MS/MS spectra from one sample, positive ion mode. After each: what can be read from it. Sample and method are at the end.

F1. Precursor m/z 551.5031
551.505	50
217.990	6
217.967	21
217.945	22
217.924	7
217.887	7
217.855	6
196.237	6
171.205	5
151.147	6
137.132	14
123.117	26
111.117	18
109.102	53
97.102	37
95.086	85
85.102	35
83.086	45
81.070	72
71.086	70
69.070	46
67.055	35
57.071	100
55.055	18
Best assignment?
Ion formula probably C35H67O4+. Elutes at 372 s.
Peaks:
  55.055 = C4H7+
  57.071 = C4H9+
  67.055 = C5H7+
  69.070 = C5H9+
  71.086 = C5H11+
  81.070 = C6H9+
  83.086 = C6H11+
  85.102 = C6H13+
  95.086 = C7H11+
  97.102 = C7H13+
  109.102 = C8H13+
  111.117 = C8H15+
  123.117 = C9H15+
  137.132 = C10H17+
  151.147 = C11H19+
  551.505 = C35H67O4+ precursor

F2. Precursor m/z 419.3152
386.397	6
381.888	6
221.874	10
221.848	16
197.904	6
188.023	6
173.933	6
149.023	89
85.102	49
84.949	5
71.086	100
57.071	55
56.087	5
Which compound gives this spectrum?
Ion C26H43O4+, likely [M+H]+ of C26H42O4; structure open. Elutes at 359 s.
Peaks:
  57.071 = C4H9+
  71.086 = C5H11+
  85.102 = C6H13+
  149.023 = C8H5O3+
Structure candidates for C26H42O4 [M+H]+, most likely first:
  0.30 Diisononyl phthalate, CC(C)CCCCCCOC(=O)c1ccccc1C(=O)OCCCCCCC(C)C
  0.05 Bis(3,5,5-trimethylhexyl) phthalate, CC(CCOC(=O)c1ccccc1C(=O)OCCC(C)CC(C)(C)C)CC(C)(C)C
  0.03 bis(2,4-dimethylheptyl) benzene-1,2-dicarboxylate, CCCC(C)CC(C)COC(=O)c1ccccc1C(=O)OCC(C)CC(C)CCC
  0.62 something else

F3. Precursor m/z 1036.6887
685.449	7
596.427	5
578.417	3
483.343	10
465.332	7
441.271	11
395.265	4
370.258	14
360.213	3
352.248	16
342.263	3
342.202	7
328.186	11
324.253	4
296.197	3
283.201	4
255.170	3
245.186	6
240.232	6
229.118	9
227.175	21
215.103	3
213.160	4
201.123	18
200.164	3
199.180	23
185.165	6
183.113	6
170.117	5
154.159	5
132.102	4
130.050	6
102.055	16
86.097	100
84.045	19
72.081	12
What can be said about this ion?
Ion C53H94N7O13+, likely [M+H]+ of C53H93N7O13; structure open. Elutes at 374 s.
Peaks:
  72.081 = C4H10N+
  84.045 = C4H6NO+
  86.097 = C5H12N+
  102.055 = C4H8NO2+
  130.050 = C5H8NO3+
  132.102 = C6H14NO2+
  154.159 = C10H20N+
  170.117 = C9H16NO2+
  183.113 = C9H15N2O2+
  185.165 = C10H21N2O+
  199.180 = C11H23N2O+
  201.123 = C9H17N2O3+
  227.175 = C12H23N2O2+
  229.118 = C10H17N2O4+
  240.232 = C15H30NO+
  245.186 = C12H25N2O3+
  328.186 = C15H26N3O5+
  352.248 = C20H34NO4+
  370.258 = C20H36NO5+
  465.332 = C26H45N2O5+
  483.343 = C26H47N2O6+
Structure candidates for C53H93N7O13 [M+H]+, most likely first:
  0.30 Surfactin C, CC(C)CCCCCCCCCC1CC(O)=NC(CCC(=O)O)C(O)=NC(CC(C)C)C(O)=NC(CC(C)C)C(O)=NC(C(C)C)C(O)=NC(CC(=O)O)C(O)=NC(CC(C)C)C(O)=NC(CC(C)C)C(=O)O1
  0.15 CCCCCCCCCCCCC1CC(=O)NC(CCC(=O)O)C(=O)NC(CC(C)C)C(=O)NC(CC(C)C)C(=O)NC(C(C)C)C(=O)NC(CC(=O)O)C(=O)NC(CC(C)C)C(=O)NC(CC(C)C)C(=O)O1
  0.07 CC(C)CCCCCCCCCCC1OC(=O)C(CC(C)C)NC(=O)C(CC(C)C)NC(=O)C(CC(=O)O)NC(=O)C(C(C)C)NC(=O)C(CC(C)C)NC(=O)C(CC(C)C)NC(=O)C(CCC(=O)O)NC1=O
  0.06 CCC(C)CCCCCCCCC1CC(O)=NC(CCC(=O)O)C(O)=NC(CC(C)C)C(O)=NC(CC(C)C)C(O)=NC(C(C)C)C(O)=NC(CC(=O)O)C(O)=NC(CC(C)C)C(O)=NC(CC(C)C)C(=O)O1
  0.05 CCC(C)CCCCCCCCC1CC(=O)NC(CCC(=O)O)C(=O)NC(CC(C)C)C(=O)NC(CC(C)C)C(=O)NC(C(C)C)C(=O)NC(CC(=O)O)C(=O)NC(CC(C)C)C(=O)NC(C(C)CC)C(=O)O1
  0.37 something else

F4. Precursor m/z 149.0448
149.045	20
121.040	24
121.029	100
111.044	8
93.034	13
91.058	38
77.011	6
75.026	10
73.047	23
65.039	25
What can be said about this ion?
Fragments with one fitting formula: 111.044 C6H7O2+. No formula scored well. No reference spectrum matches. Elutes at 354 s.

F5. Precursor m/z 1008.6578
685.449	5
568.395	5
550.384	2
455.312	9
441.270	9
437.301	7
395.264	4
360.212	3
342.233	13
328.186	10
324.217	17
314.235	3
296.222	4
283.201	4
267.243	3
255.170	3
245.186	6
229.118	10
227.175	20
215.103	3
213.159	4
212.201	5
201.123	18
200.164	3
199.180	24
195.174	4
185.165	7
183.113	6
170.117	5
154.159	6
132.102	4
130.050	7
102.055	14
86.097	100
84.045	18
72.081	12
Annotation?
Ion C51H90N7O13+, likely [M+H]+ of C51H89N7O13; structure open. Elutes at 366 s.
Peaks:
  72.081 = C4H10N+
  84.045 = C4H6NO+
  86.097 = C5H12N+
  102.055 = C4H8NO2+
  130.050 = C5H8NO3+
  132.102 = C6H14NO2+
  154.159 = C10H20N+
  170.117 = C9H16NO2+
  183.113 = C9H15N2O2+
  185.165 = C10H21N2O+
  195.174 = C13H23O+
  199.180 = C11H23N2O+
  201.123 = C9H17N2O3+
  212.201 = C13H26NO+
  227.175 = C12H23N2O2+
  229.118 = C10H17N2O4+
  245.186 = C12H25N2O3+
  324.217 = C18H30NO4+
  437.301 = C24H41N2O5+
  455.312 = C24H43N2O6+
Structure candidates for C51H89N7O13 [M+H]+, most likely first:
  0.30 Surfactin A, CC(C)CCCCCCCC1CC(=O)NC(CCC(=O)O)C(=O)NC(CC(C)C)C(=O)NC(CC(C)C)C(=O)NC(C(C)C)C(=O)NC(CC(=O)O)C(=O)NC(CC(C)C)C(=O)NC(CC(C)C)C(=O)O1
  0.16 CCC(C)CCCCCCC1CC(=O)NC(CCC(=O)O)C(=O)NC(CC(C)C)C(=O)NC(CC(C)C)C(=O)NC(C(C)C)C(=O)NC(CC(=O)O)C(=O)NC(CC(C)C)C(=O)NC(C(C)CC)C(=O)O1
  0.16 CCC(C)CCCCCCC1CC(=O)NC(CCC(=O)O)C(=O)NC(CC(C)C)C(=O)NC(CC(C)C)C(=O)NC(C(C)C)C(=O)NC(CC(=O)O)C(=O)NC(CC(C)C)C(=O)NC(CC(C)C)C(=O)O1
  0.13 CCC(C)C1NC(=O)C(CC(C)C)NC(=O)C(CC(=O)O)NC(=O)C(C(C)C)NC(=O)C(CC(C)C)NC(=O)C(CC(C)C)NC(=O)C(CCC(=O)O)NC(=O)CC(CCCCCCCC(C)C)OC1=O
  0.25 something else

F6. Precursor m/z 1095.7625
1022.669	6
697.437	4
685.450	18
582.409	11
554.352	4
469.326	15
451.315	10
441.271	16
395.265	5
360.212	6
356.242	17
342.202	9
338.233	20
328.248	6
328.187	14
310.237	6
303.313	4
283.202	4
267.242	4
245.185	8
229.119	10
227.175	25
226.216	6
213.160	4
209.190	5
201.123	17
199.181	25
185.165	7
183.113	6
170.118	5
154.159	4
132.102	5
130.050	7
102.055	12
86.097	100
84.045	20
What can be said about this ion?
Ion formula probably C56H103N8O13+. Elutes at 371 s.
Peaks:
  84.045 = C4H6NO+
  86.097 = C5H12N+
  102.055 = C4H8NO2+
  130.050 = C5H8NO3+
  132.102 = C6H14NO2+
  170.118 = C9H16NO2+
  183.113 = C9H15N2O2+
  185.165 = C10H21N2O+
  199.181 = C11H23N2O+
  201.123 = C9H17N2O3+
  209.190 = C14H25O+
  227.175 = C12H23N2O2+
  229.119 = C10H17N2O4+
  283.202 = C15H27N2O3+
  303.313 = C16H39N4O+
  328.187 = C15H26N3O5+
  328.248 = C18H34NO4+
  338.233 = C19H32NO4+
  342.202 = C16H28N3O5+
  356.242 = C17H32N4O4+•
  451.315 = C21H39N8O3+

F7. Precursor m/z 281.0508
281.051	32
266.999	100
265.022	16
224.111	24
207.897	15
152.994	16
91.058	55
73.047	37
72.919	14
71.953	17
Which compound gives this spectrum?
Likely siloxane background ion. Elutes at 366 s.

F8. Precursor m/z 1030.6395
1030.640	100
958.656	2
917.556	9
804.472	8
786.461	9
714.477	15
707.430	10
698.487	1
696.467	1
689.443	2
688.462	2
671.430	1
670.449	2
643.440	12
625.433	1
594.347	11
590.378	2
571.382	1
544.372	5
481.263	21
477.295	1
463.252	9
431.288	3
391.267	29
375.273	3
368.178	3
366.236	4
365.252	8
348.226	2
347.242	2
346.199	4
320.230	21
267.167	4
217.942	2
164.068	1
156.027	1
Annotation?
Ion C51H89N7NaO13+, likely [M+Na]+ of C51H89N7O13; structure open. Elutes at 367 s.
Peaks:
  217.942 = CNO12+
  348.226 = C17H31N3NaO3+
  368.178 = C12H26N5O8+
  917.556 = C45H78N6NaO12+
  958.656 = C49H89N7NaO10+ (loss of C2O3)
  1030.640 = C51H89N7NaO13+ precursor
Structure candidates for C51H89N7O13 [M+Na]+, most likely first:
  0.17 Surfactin A, CC(C)CCCCCCCC1CC(=O)NC(CCC(=O)O)C(=O)NC(CC(C)C)C(=O)NC(CC(C)C)C(=O)NC(C(C)C)C(=O)NC(CC(=O)O)C(=O)NC(CC(C)C)C(=O)NC(CC(C)C)C(=O)O1
  0.08 CCC(C)C1NC(=O)C(CC(C)C)NC(=O)C(CC(=O)O)NC(=O)C(C(C)C)NC(=O)C(CC(C)C)NC(=O)C(CC(C)C)NC(=O)C(CCC(=O)O)NC(=O)CC(CCCCCCCC(C)C)OC1=O
  0.08 CCC(C)CCCCCCC1CC(=O)NC(CCC(=O)O)C(=O)NC(CC(C)C)C(=O)NC(CC(C)C)C(=O)NC(C(C)C)C(=O)NC(CC(=O)O)C(=O)NC(CC(C)C)C(=O)NC(CC(C)C)C(=O)O1
  0.06 CCC(C)CCCCCCC1CC(=O)NC(CCC(=O)O)C(=O)NC(CC(C)C)C(=O)NC(CC(C)C)C(=O)NC(C(C)C)C(=O)NC(CC(=O)O)C(=O)NC(CC(C)C)C(=O)NC(C(C)CC)C(=O)O1
  0.03 Gageostatin C, CCC(C)CC(C)CCCC=CC(=O)NC(CCC(=O)O)C(=O)NC(CC(C)C)C(=O)NC(CC(C)C)C(=O)NC(C(=O)NC(CC(=O)O)C(=O)NC(CC(C)C)C(=O)NC(CC(C)C)C(=O)O)C(C)C
  0.58 something else

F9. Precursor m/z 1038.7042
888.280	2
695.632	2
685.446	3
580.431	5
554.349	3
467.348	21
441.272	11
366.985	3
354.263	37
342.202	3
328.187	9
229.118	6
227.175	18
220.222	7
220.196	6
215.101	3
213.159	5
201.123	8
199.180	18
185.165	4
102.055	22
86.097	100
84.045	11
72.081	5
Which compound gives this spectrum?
Tentatively CC(C)CCCCCCCCCCCC(=O)NC(CCC(=O)O)C(=O)NC(CC(C)C)C(=O)NC(CC(C)C)C(=O)NC(C(=O)NC(CC(=O)O)C(=O)NC(CC(C)C)C(=O)NC(CC(C)C)C(=O)O)C(C)C or a related isomer (C53H95N7O13, [M+H]+). Elutes at 372 s.
Peaks:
  72.081 = C4H10N+
  84.045 = C4H6NO+
  86.097 = C5H12N+
  102.055 = C4H8NO2+
  185.165 = C10H21N2O+
  199.180 = C11H23N2O+
  201.123 = C9H17N2O3+
  213.159 = C11H21N2O2+
  227.175 = C12H23N2O2+
  229.118 = C10H17N2O4+
  328.187 = C15H26N3O5+
  441.272 = C21H37N4O6+
  467.348 = C26H47N2O5+
Structure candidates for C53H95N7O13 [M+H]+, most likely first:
  0.24 CC(C)CCCCCCCCCCCC(=O)NC(CCC(=O)O)C(=O)NC(CC(C)C)C(=O)NC(CC(C)C)C(=O)NC(C(=O)NC(CC(=O)O)C(=O)NC(CC(C)C)C(=O)NC(CC(C)C)C(=O)O)C(C)C
  0.03 CCCCCCCCCCCCCCC(=O)NC(CCC(=O)O)C(=O)NC(CC(C)C)C(=O)NC(CC(C)C)C(=O)NC(C(=O)NC(CC(=O)O)C(=O)NC(CC(C)C)C(=O)NC(CC(C)C)C(=O)O)C(C)C (in silico)
  0.73 something else

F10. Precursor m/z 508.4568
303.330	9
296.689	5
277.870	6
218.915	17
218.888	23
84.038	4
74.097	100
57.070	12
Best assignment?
Fragments with one fitting formula: 74.097 C4H12N+, 57.070 C4H9+. No formula scored well. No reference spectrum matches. Elutes at 369 s.

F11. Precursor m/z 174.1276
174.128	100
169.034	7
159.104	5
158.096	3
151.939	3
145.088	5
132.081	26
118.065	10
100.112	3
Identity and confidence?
[M+H]+ of C12H15N; best candidate, uncertain: 2,2,4-Trimethyl-1,2-dihydroquinoline, CC1=CC(C)(C)Nc2ccccc21. Elutes at 359 s.
Peaks:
  118.065 = C8H8N+ (loss of C4H8)
  132.081 = C9H10N+ (loss of C3H6)
  145.088 = C10H11N+•
  158.096 = C11H12N+ (loss of CH4)
  159.104 = C11H13N+•
  174.128 = C12H16N+ precursor
Structure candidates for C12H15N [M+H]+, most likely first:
  0.65 2,2,4-Trimethyl-1,2-dihydroquinoline, CC1=CC(C)(C)Nc2ccccc21
  0.35 something else

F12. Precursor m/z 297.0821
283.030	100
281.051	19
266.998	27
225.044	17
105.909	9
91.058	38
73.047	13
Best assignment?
Probably not a sample metabolite as such: iron adduct ion, FeC10H25O4S+. Elutes at 364 s.

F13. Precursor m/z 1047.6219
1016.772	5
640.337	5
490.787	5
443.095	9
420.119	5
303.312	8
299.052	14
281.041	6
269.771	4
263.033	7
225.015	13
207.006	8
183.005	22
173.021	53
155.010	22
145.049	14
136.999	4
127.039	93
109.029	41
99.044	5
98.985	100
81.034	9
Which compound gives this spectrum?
Ion C50H96O20P+, likely [M+H]+ of C50H95O20P; structure open. Elutes at 359 s.
Peaks:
  81.034 = C5H5O+
  98.985 = H4O4P+
  99.044 = C5H7O2+
  109.029 = C6H5O2+
  127.039 = C6H7O3+
  136.999 = C3H6O4P+
  145.049 = C6H9O4+
  155.010 = C3H8O5P+
  173.021 = C3H10O6P+
  183.005 = C4H8O6P+
  207.006 = C6H8O6P+
  263.033 = C9H12O7P+
  443.095 = C15H24O13P+
Structure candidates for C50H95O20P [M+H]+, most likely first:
  0.13 CCCCCCCCCCCCCCCC(=O)OCC(COC1OC(COC2OC(COP(=O)(O)OCC(O)CO)C(O)C(O)C2O)C(O)C(O)C1O)OC(=O)CCCCCCCCCCCCCCC
  0.87 something else

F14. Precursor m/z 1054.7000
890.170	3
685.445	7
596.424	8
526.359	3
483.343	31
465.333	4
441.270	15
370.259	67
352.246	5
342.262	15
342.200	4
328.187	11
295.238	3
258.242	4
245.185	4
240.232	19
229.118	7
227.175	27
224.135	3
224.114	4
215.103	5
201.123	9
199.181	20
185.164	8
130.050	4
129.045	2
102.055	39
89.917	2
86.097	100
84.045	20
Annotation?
Tentatively CCC(C)CCCCCCCCC(O)CC(=O)NC(CCC(=O)O)C(=O)NC(CC(C)C)C(=O)NC(CC(C)C)C(=O)NC(C(=O)NC(CC(=O)O)C(=O)NC(CC(C)C)C(=O)NC(CC(C)C)C(=O)O)C(C)C or a related isomer (C53H95N7O14, [M+H]+). Likely class: Carboxylic acids and derivatives. Elutes at 363 s.
Peaks:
  84.045 = C4H6NO+
  86.097 = C5H12N+
  102.055 = C4H8NO2+
  130.050 = C5H8NO3+
  185.164 = C10H21N2O+
  199.181 = C11H23N2O+
  215.103 = C9H15N2O4+
  227.175 = C12H23N2O2+
  229.118 = C10H17N2O4+
  328.187 = C15H26N3O5+
  342.262 = C15H32N7O2+
  352.246 = C16H30N7O2+
  370.259 = C20H36NO5+
  483.343 = C26H47N2O6+
  596.424 = C27H58N5O9+
  685.445 = C39H61N2O8+
Structure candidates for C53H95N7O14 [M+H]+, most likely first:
  0.19 CCC(C)CCCCCCCCC(O)CC(=O)NC(CCC(=O)O)C(=O)NC(CC(C)C)C(=O)NC(CC(C)C)C(=O)NC(C(=O)NC(CC(=O)O)C(=O)NC(CC(C)C)C(=O)NC(CC(C)C)C(=O)O)C(C)C
  0.12 CC(C)CCCCCCCCCC(O)CC(=O)NC(CCC(=O)O)C(=O)NC(CC(C)C)C(=O)NC(CC(C)C)C(=O)NC(C(=O)NC(CC(=O)O)C(=O)NC(CC(C)C)C(=O)NC(CC(C)C)C(=O)O)C(C)C
  0.05 Gageostatin B, CCC(C)CC(C)CCCCCC(O)CC(=O)NC(CCC(=O)O)C(=O)NC(CC(C)C)C(=O)NC(CC(C)C)C(=O)NC(C(=O)NC(CC(=O)O)C(=O)NC(CC(C)C)C(=O)NC(CC(C)C)C(=O)O)C(C)C
  0.64 something else

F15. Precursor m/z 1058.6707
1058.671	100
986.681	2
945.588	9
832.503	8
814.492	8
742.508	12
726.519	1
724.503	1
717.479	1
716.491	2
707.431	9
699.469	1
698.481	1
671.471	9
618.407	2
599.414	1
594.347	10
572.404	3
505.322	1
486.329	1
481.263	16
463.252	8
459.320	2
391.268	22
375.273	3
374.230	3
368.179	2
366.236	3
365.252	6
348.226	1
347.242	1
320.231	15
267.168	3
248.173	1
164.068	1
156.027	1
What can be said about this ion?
Ion C53H93N7NaO13+, likely [M+Na]+ of C53H93N7O13; structure open. Elutes at 374 s.
Peaks:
  267.168 = C12H24N2NaO3+
  945.588 = C47H82N6NaO12+
  1058.671 = C53H93N7NaO13+ precursor
Structure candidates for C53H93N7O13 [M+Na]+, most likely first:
  0.30 Surfactin C, CC(C)CCCCCCCCCC1CC(O)=NC(CCC(=O)O)C(O)=NC(CC(C)C)C(O)=NC(CC(C)C)C(O)=NC(C(C)C)C(O)=NC(CC(=O)O)C(O)=NC(CC(C)C)C(O)=NC(CC(C)C)C(=O)O1
  0.10 CC(C)CCCCCCCCCCC1OC(=O)C(CC(C)C)NC(=O)C(CC(C)C)NC(=O)C(CC(=O)O)NC(=O)C(C(C)C)NC(=O)C(CC(C)C)NC(=O)C(CC(C)C)NC(=O)C(CCC(=O)O)NC1=O
  0.10 CCCCCCCCCCCCC1CC(=O)NC(CCC(=O)O)C(=O)NC(CC(C)C)C(=O)NC(CC(C)C)C(=O)NC(C(C)C)C(=O)NC(CC(=O)O)C(=O)NC(CC(C)C)C(=O)NC(CC(C)C)C(=O)O1
  0.06 CCC(C)CCCCCCCCC1CC(O)=NC(CCC(=O)O)C(O)=NC(CC(C)C)C(O)=NC(CC(C)C)C(O)=NC(C(C)C)C(O)=NC(CC(=O)O)C(O)=NC(CC(C)C)C(O)=NC(CC(C)C)C(=O)O1
  0.06 CCC(C)CCCCCCCCC1CC(=O)NC(CCC(=O)O)C(=O)NC(CC(C)C)C(=O)NC(CC(C)C)C(=O)NC(C(C)C)C(=O)NC(CC(=O)O)C(=O)NC(CC(C)C)C(=O)NC(C(C)CC)C(=O)O1
  0.38 something else

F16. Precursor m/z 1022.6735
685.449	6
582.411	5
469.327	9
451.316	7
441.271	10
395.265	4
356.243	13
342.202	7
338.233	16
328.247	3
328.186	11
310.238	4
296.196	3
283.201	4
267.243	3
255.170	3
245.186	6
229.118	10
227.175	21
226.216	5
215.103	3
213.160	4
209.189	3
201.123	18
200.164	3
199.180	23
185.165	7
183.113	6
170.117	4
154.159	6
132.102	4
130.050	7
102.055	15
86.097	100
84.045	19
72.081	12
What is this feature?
Ion C52H92N7O13+, likely [M+H]+ of C52H91N7O13; structure open. Likely class: Peptidomimetics. Elutes at 371 s.
Peaks:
  72.081 = C4H10N+
  84.045 = C4H6NO+
  86.097 = C5H12N+
  102.055 = C4H8NO2+
  130.050 = C5H8NO3+
  132.102 = C6H14NO2+
  154.159 = C10H20N+
  170.117 = C9H16NO2+
  183.113 = C9H15N2O2+
  185.165 = C10H21N2O+
  199.180 = C11H23N2O+
  201.123 = C9H17N2O3+
  226.216 = C14H28NO+
  227.175 = C12H23N2O2+
  229.118 = C10H17N2O4+
  245.186 = C12H25N2O3+
  328.186 = C13H24N6O4+•
  338.233 = C19H32NO4+
  342.202 = C16H28N3O5+
  356.243 = C19H34NO5+
  469.327 = C25H45N2O6+
Structure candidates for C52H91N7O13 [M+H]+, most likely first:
  0.30 Surfactin B, CC(C)CCCCCCCCC1CC(=O)NC(CCC(=O)O)C(=O)NC(CC(C)C)C(=O)NC(CC(C)C)C(=O)NC(C(C)C)C(=O)NC(CC(=O)O)C(=O)NC(CC(C)C)C(=O)NC(CC(C)C)C(=O)O1
  0.17 CCC(C)CCCCCCCC1CC(=O)NC(CCC(=O)O)C(=O)NC(CC(C)C)C(=O)NC(CC(C)C)C(=O)NC(C(C)C)C(=O)NC(CC(=O)O)C(=O)NC(CC(C)C)C(=O)NC(CC(C)C)C(=O)O1
  0.16 CCC(C)C1NC(=O)C(CC(C)C)NC(=O)C(CC(=O)O)NC(=O)C(C(C)C)NC(=O)C(CC(C)C)NC(=O)C(CC(C)C)NC(=O)C(CCC(=O)O)NC(=O)CC(CCCCCCCCC(C)C)OC1=O
  0.09 Surfactin, CCCCCCCCCCCC1CC(=O)NC(CCC(=O)O)C(=O)NC(CC(C)C)C(=O)NC(CC(C)C)C(=O)NC(C(C)C)C(=O)NC(CC(=O)O)C(=O)NC(CC(C)C)C(=O)NC(CC(C)C)C(=O)O1
  0.28 something else

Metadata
Organisms in the study include: Botrytis cinerea, Bacillus subtilis
Instrument: Q Exactive HF
Method: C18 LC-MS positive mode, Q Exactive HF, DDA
Title: Botrytis-Bacillus - Interaction
